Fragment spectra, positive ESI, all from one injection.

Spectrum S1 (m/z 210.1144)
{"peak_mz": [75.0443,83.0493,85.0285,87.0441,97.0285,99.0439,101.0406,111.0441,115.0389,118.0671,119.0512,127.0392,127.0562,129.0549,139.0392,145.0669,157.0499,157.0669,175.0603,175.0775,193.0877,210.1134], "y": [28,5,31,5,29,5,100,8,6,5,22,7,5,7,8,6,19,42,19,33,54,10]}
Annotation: Ion formula probably C11H16NO3+. Much of the strong signal is not assigned to this ion. Observed at 0.7 min.

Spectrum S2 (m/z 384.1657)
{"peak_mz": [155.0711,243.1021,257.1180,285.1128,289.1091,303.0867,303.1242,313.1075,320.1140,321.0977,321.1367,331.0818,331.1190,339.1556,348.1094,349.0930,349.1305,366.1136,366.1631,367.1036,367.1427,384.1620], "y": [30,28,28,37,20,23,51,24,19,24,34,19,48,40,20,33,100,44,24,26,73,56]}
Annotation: No confident formula. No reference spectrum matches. Observed at 3.5 min.

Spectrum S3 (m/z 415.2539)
{"peak_mz": [89.0598,107.0853,133.0860,177.1129,189.0902,191.0709,217.0868,245.1178,273.1121,288.1319,316.1257,320.1183,333.1353,334.1348,338.1269,352.1049,352.1458,362.1297,362.1693,380.1024,380.1421,398.1504], "y": [100,8,63,12,8,8,8,10,8,11,10,10,11,22,9,8,19,23,8,10,27,26], "assignment": ["C4H9O2+ from *CCOCCO","C8H11+","C6H13O3+ from *CCOCCOCCO","C8H17O4+ from *CCOCCOCCOCCO","C12H13O2+","C11H11O3+","C13H13O3+","","","","","","","","","","","","","","",""]}
Annotation: Likely Nonaethylene glycol, OCCOCCOCCOCCOCCOCCOCCOCCOCCO (C18H38O10, [M+H]+). Observed at 3.9 min.
Candidates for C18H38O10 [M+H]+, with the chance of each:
Nonaethylene glycol, OCCOCCOCCOCCOCCOCCOCCOCCOCCO, p=83%
other, p=17%

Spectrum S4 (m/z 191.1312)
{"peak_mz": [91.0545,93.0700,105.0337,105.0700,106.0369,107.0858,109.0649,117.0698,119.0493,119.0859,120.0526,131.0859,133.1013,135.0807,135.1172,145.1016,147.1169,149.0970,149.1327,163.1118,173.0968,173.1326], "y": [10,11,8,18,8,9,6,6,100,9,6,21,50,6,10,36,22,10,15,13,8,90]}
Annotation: By mass alone: 163.1118 C11H15O+, 149.1327 C11H17+, 147.1169 C11H15+, 145.1016 C11H13+, 135.1172 C10H15+, 135.0807 C9H11O+, 133.1013 C10H13+, 131.0859 C10H11+, 119.0859 C9H11+, 117.0698 C9H9+. No confident formula. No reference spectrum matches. Observed at 8.0 min.

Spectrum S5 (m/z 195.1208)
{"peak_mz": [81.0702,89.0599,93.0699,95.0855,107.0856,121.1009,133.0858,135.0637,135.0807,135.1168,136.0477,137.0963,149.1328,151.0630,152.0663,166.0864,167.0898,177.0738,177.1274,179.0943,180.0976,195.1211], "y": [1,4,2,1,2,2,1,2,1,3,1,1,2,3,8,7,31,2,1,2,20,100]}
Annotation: Mass differences fit C2H4 to 167.0898. By mass alone: 149.1328 C11H17+, 135.1168 C10H15+, 121.1009 C9H13+, 107.0856 C8H11+, 93.0699 C7H9+. No confident formula. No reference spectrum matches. Observed at 9.6 min.

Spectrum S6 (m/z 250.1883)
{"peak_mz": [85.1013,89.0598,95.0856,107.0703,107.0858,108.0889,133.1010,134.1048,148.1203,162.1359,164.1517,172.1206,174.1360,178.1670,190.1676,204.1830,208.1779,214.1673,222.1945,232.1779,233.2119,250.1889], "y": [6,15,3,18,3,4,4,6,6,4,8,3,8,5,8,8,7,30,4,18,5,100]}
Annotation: The ion is C16H25O2+. What was isolated is the M+1 isotope of that ion. Observed at 10.1 min.

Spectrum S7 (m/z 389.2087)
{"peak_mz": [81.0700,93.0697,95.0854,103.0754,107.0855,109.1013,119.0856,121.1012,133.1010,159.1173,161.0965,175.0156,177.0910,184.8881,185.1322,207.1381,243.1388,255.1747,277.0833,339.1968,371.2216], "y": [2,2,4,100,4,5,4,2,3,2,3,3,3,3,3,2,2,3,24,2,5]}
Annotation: By mass alone: 103.0754 C5H11O2+. Ranked ion formulas (unconfirmed): C19H34O6P+ (92% of fragment height). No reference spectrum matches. Observed at 10.5 min.

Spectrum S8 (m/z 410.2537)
{"peak_mz": [81.0700,85.1013,87.0442,89.0598,95.0855,97.0649,105.0700,107.0855,109.1012,115.0752,121.1012,133.0650,133.0860,149.0235,149.0599,151.0965,155.1067,167.0341,177.1124,195.1225,239.1490,393.3206], "y": [3,24,3,100,4,3,4,3,4,3,3,3,61,28,6,7,4,3,11,6,47,14], "assignment": ["","C6H13+","","","","","C8H9+","","","","","","","C8H5O3+","C9H9O2+","C6H15O4+","","","","C8H19O5+","C10H23O6+",""]}
Annotation: Ion formula probably C22H36NO6+. This ion alone may not settle the call. Observed at 10.7 min.

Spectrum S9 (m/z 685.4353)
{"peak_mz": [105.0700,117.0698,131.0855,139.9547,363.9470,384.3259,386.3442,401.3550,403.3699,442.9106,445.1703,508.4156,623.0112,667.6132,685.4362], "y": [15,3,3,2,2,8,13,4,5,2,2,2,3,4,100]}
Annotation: The ion is C42H63NaO4P+. This ion alone may not settle the call. Observed at 11.6 min.

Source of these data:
Source given for the study: environmental samples
Instrument: Q Exactive
Setting: coral reef
Material: reef water dissolved organic matter
Data set: Moorea2021 Diel PearlJam Recharge
